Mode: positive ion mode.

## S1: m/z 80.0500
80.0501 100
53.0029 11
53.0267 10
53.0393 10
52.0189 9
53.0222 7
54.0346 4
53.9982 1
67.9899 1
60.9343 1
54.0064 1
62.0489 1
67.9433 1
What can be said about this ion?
Precursor loses HCN to 53.0393, C2H4 to 52.0189. Small ions: 54.0346 C3H4N+, 53.0393 C4H5+, 52.0189 C3H2N+. Observed at 20.6 min.

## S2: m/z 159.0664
159.0666 100 C8H7N4+ (precursor)
71.0610 60
132.0557 36 C7H6N3+ loss of HCN
66.0345 23 C4H4N+ loss of C4H3N3
118.0402 22 C6H4N3+ loss of C2H3N
91.0296 20 C5H3N2+ loss of C3H4N2
105.0451 17 C6H5N2+ loss of C2H2N2
113.0712 15
136.0506 8
77.0141 8 C4HN2+ loss of C4H6N2
64.0189 7 C4H2N+ loss of C4H5N3
67.0297 6 C3H3N2+ loss of C5H4N2
119.0480 5
150.0661 5
92.0374 4
78.0345 4 C5H4N+ loss of C3H3N3
93.0371 3
56.0502 3
72.0450 3
133.0510 3 C6H5N4+ loss of C2H2
81.0453 3 C4H5N2+ loss of C4H2N2
80.0374 3
What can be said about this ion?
The ion is C8H7N4+. (p = 0.99). Observed at 20.6 min.

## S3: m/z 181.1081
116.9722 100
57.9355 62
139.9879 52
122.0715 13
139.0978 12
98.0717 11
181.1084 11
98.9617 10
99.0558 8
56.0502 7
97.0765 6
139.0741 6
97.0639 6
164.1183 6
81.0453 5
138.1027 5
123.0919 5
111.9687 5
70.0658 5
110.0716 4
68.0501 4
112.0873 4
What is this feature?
Tentative composition C8H13N4O+. This ion alone may not settle the call. Some main peaks are unassigned, so the spectrum may be mixed. Observed at 20.6 min.

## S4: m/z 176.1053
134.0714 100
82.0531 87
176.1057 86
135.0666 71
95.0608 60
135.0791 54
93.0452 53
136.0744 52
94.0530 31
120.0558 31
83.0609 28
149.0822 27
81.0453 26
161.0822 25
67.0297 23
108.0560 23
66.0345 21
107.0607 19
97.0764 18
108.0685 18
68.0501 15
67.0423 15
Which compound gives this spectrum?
Small ions: 135.0666 C6H7N4+, 134.0714 C7H8N3+, 120.0558 C6H6N3+, 108.0560 C5H6N3+, 107.0607 C6H7N2+, 97.0764 C5H9N2+, 83.0609 C4H7N2+, 68.0501 C4H6N+, 66.0345 C4H4N+. Observed at 20.6 min.

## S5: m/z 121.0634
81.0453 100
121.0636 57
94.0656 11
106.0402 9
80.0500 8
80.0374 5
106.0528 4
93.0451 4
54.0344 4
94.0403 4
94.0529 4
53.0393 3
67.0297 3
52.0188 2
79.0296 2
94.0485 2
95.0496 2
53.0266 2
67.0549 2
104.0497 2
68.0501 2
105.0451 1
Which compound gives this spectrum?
Small ions: 106.0402 C5H4N3+, 81.0453 C4H5N2+, 80.0500 C5H6N+. Observed at 20.6 min.

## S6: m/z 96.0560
54.0345 100 C3H4N+ loss of CH2N2
81.0453 81
96.0560 60 C4H6N3+ (precursor)
68.0501 40
55.0423 35
55.0297 31 C2H3N2+ loss of C2H3N
69.0453 27 C3H5N2+ loss of HCN
81.0578 18
55.0378 15
56.0501 9 C3H6N+ loss of CN2
69.0534 7
80.0500 6
69.0579 6
67.0297 5 C3H3N2+ loss of CH3N
79.0548 5
Best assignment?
Tentative composition C4H6N3+. (p = 0.70). Observed at 20.6 min.
Structure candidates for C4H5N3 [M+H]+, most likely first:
- 2-aminopyrimidine, Nc1ncccn1: 0.14
- none of these: 0.86

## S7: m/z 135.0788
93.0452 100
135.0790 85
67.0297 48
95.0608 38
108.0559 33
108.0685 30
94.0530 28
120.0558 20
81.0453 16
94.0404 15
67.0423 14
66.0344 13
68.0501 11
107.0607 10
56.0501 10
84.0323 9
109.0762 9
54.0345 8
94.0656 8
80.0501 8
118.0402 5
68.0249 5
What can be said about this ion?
Precursor loses HCN to 108.0685. Small ions: 120.0558 C6H6N3+, 108.0559 C5H6N3+, 107.0607 C6H7N2+, 95.0608 C5H7N2+, 94.0656 C6H8N+, 94.0404 C4H4N3+, 93.0452 C5H5N2+, 81.0453 C4H5N2+, 80.0501 C5H6N+, 68.0501 C4H6N+, 67.0297 C3H3N2+, 66.0344 C4H4N+, 56.0501 C3H6N+. Observed at 20.7 min.

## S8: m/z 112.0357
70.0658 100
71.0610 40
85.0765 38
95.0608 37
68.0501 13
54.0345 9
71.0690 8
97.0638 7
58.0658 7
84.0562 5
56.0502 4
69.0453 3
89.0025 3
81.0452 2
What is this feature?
No annotation. Observed at 20.7 min.

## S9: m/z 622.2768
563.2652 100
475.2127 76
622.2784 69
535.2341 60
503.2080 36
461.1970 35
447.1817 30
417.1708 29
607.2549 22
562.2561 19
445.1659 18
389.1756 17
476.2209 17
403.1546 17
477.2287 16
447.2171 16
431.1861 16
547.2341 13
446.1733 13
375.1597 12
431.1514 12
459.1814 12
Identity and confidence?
Formula candidates: C31H45NO10P+ (100% of fragment height). Precursor loses C6H10O4 to 476.2209. Observed at 20.7 min.

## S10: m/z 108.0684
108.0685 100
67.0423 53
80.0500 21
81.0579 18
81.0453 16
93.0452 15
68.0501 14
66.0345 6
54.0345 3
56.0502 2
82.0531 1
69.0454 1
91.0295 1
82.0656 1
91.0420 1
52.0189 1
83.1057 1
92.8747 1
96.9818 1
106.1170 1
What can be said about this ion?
Precursor loses HCN to 81.0579. Small ions: 93.0452 C5H5N2+, 81.0453 C4H5N2+, 80.0500 C5H6N+, 68.0501 C4H6N+, 66.0345 C4H4N+, 54.0345 C3H4N+. Observed at 20.7 min.

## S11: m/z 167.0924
125.0824 100 C5H9N4+ loss of C2H2O
125.0902 19
150.1026 18
109.0763 17 C6H9N2+ loss of CH2N2O
167.0928 17 C7H11N4O+ (precursor)
124.0870 13 C6H10N3+ loss of HNCO
56.0502 8 C3H6N+ loss of C4H5N3O
83.0609 8 C4H7N2+ loss of C3H4N2O
110.0842 7
126.1027 7
82.0657 7 C5H8N+ loss of C2H3N3O
68.0501 6 C4H6N+ loss of C3H5N3O
136.0632 6
108.0685 6
98.0717 5 C4H8N3+ loss of C3H3NO
59.0610 5 C2H7N2+ loss of C5H4N2O
108.0641 5
85.0766 5 C4H9N2+ loss of C3H2N2O
70.0657 5 C4H8N+ loss of C3H3N3O
84.0562 5 C3H6N3+ loss of C4H5NO
97.0765 5 C5H9N2+ loss of C2H2N2O
112.0872 5 C5H10N3+ loss of C2HNO
What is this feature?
Ion C7H11N4O+, likely [M+H]+ of C7H10N4O; structure open. Likely class: Organonitrogen compounds. (p = 0.88). Observed at 20.7 min.
Structure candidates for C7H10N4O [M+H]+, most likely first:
- CC(=O)Nc1nc(C)nc(C)n1 (in silico): 0.09
- CC(=O)Nc1nnc(C)c(C)n1 (in silico): 0.05
- N-(4-amino-2-methylpyrimidin-5-yl)acetamide, CC(=O)Nc1cnc(C)nc1N: 0.04
- none of these: 0.82

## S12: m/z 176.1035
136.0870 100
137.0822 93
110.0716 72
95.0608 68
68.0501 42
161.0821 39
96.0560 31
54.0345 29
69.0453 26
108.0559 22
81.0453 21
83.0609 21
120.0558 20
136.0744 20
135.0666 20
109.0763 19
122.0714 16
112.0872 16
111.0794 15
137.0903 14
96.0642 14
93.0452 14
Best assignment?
Precursor loses 3 H2O to 122.0714, CH2O2 + H2O to 112.0872. Small ions: 112.0872 C5H10N3+, 110.0716 C5H8N3+, 109.0763 C6H9N2+, 83.0609 C4H7N2+, 69.0453 C3H5N2+, 68.0501 C4H6N+, 54.0345 C3H4N+. Commonly read as 110.0716 (histidine immonium), though other structures fit. Observed at 20.7 min.

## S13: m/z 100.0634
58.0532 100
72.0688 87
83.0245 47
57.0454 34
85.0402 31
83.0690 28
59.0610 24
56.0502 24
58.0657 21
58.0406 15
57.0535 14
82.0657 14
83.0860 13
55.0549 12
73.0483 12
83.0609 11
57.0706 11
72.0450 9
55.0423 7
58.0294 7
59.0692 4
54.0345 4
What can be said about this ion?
Precursor loses CO to 72.0688, C2H2O to 58.0532. Small ions: 85.0402 C3H5N2O+, 83.0609 C4H7N2+, 72.0450 C3H6NO+, 59.0610 C2H7N2+, 58.0657 C3H8N+, 58.0294 C2H4NO+, 57.0454 C2H5N2+, 56.0502 C3H6N+, 55.0549 C4H7+. Observed at 20.7 min.

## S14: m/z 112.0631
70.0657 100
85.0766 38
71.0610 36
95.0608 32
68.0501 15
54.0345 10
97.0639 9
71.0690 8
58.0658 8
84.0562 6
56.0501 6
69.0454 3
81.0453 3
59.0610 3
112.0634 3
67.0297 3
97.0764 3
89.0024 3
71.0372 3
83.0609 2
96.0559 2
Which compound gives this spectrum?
Small ions: 95.0608 C5H7N2+, 84.0562 C3H6N3+, 71.0610 C3H7N2+, 70.0657 C4H8N+, 68.0501 C4H6N+, 58.0658 C3H8N+, 56.0501 C3H6N+, 54.0345 C3H4N+. Commonly read as 70.0657 (proline immonium), though other structures fit. Observed at 20.7 min.

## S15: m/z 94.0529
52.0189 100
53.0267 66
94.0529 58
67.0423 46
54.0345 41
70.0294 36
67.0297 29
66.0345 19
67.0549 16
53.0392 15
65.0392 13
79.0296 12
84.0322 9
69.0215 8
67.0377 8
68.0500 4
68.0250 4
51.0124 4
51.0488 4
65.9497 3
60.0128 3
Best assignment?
Precursor loses HCN to 67.0423. Small ions: 79.0296 C4H3N2+, 67.0297 C3H3N2+, 66.0345 C4H4N+, 65.0392 C5H5+, 54.0345 C3H4N+, 53.0392 C4H5+, 52.0189 C3H2N+. Observed at 20.7 min.

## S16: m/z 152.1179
88.0048 100
115.9643 43
110.0715 40 C5H8N3+ loss of C3H6
97.0764 35 C5H9N2+ loss of C3H5N
152.1182 34 C8H14N3+ (precursor)
83.0609 31 C4H7N2+ loss of C4H7N
111.0205 27
56.0501 20 C3H6N+ loss of C5H8N2
122.0714 20 C6H8N3+ loss of C2H6
111.0919 19 C6H11N2+ loss of C2H3N
97.0099 16
109.0763 15 C6H9N2+ loss of C2H5N
70.0657 14 C4H8N+ loss of C4H6N2
133.9746 13
81.0452 12 C4H5N2+ loss of C4H9N
68.0501 12 C4H6N+ loss of C4H8N2
116.9721 11
78.9994 11
135.0917 10 C8H11N2+ loss of NH3
112.0826 10
111.0555 9
94.0655 9 C6H8N+ loss of C2H6N2
What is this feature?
Tentative composition C8H14N3+. (p = 0.52). Observed at 20.8 min.

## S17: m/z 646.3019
606.2834 100 C36H38N4O5+•
459.2176 73
547.2706 32 C34H35N4O3+ loss of C4H5NO2
445.2014 22 C28H29O5+
429.1703 19 C27H25O5+
433.2386 16
519.2389 16 C32H31N4O3+ loss of C6H9NO2
401.1757 14 C26H25O4+
460.2254 12 C27H30N3O4+ loss of C11H10N2O
646.3011 12 C38H40N5O5+ (precursor)
444.1943 12
417.2071 12
443.1866 11
574.2592 10
403.1909 10 C26H27O4+
431.1867 10
546.2626 10
387.1596 9 C25H23O4+
415.1917 9
430.1780 8 C25H24N3O4+
416.1991 8 C25H26N3O3+
586.2804 7
Annotation?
Tentative composition C38H40N5O5+. This ion alone may not settle the call. (p = 0.60). Observed at 20.8 min.

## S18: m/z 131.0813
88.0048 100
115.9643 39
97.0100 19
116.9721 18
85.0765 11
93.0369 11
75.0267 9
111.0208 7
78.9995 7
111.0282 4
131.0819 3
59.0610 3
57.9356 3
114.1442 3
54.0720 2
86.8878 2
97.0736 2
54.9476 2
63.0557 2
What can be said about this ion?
Tentative composition C5H11N2O2+. This ion alone may not settle the call. Some main peaks are unassigned, so the spectrum may be mixed. Observed at 20.8 min.

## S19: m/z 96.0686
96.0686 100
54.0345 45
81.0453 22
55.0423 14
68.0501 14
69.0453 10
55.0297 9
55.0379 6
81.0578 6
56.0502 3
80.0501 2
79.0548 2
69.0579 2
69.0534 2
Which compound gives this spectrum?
Small ions: 81.0453 C4H5N2+, 80.0501 C5H6N+, 69.0453 C3H5N2+, 68.0501 C4H6N+, 56.0502 C3H6N+, 55.0297 C2H3N2+, 54.0345 C3H4N+. Observed at 20.8 min.

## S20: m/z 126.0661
68.0501 100 C4H6N+ loss of CH2N2O
85.0765 58
59.0610 53 C2H7N2+ loss of C3HNO
84.0813 49
109.0763 47
58.0658 32 C3H8N+ loss of C2N2O
86.0843 32
82.0656 23
81.0453 23 C4H5N2+ loss of CH3NO
56.0501 20 C3H6N+ loss of C2H2N2O
126.0663 17 C5H8N3O+ (precursor)
83.0609 14 C4H7N2+ loss of HNCO
84.0562 14 C3H6N3+ loss of C2H2O
70.0658 11 C4H8N+ loss of CN2O
111.0794 11
97.0764 9
69.0454 9 C3H5N2+ loss of C2H3NO
99.0921 7
98.0716 7 C4H8N3+ loss of CO
54.0345 6 C3H4N+ loss of C2H4N2O
55.0549 6 C4H7+ loss of CHN3O
71.0609 5 C3H7N2+ loss of C2HNO
Which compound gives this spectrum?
Ion C5H8N3O+, likely [M+H]+ of C5H7N3O; structure open. (p = 0.78). Observed at 20.8 min.

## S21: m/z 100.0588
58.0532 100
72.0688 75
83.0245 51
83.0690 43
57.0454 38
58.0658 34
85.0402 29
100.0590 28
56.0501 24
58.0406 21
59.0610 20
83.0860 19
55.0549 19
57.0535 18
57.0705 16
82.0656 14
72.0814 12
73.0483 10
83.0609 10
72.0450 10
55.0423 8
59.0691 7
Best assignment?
Precursor loses HCN to 73.0483, HNCO to 57.0535. Observed at 20.8 min.

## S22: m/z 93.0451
93.0452 100 C5H5N2+ (precursor)
66.0345 63 C4H4N+ loss of HCN
52.0189 12 C3H2N+ loss of C2H3N
67.0297 5 C3H3N2+ loss of C2H2
64.0188 2
91.0547 2
56.0502 1
67.0423 1
76.0188 1
75.9955 1
88.9650 1
What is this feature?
Ion C5H5N2+, likely [M+H]+ of C5H4N2; structure open. (p = 0.85). Observed at 20.9 min.

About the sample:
Species: Arabidopsis thaliana
MS platform: Q Exactive
Preparation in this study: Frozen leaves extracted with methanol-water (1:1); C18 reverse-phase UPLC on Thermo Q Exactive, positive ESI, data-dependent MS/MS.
Genotype: sulfotransferase 2a mutant
Extract: methanol-water (1:1)
Treatment: wounding
Method: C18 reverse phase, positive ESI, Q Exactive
Material: leaves
Time: 1 h after wounding
Setting: ambient light
Title: Athaliana WT mutant 0-6h positive mode
Accession: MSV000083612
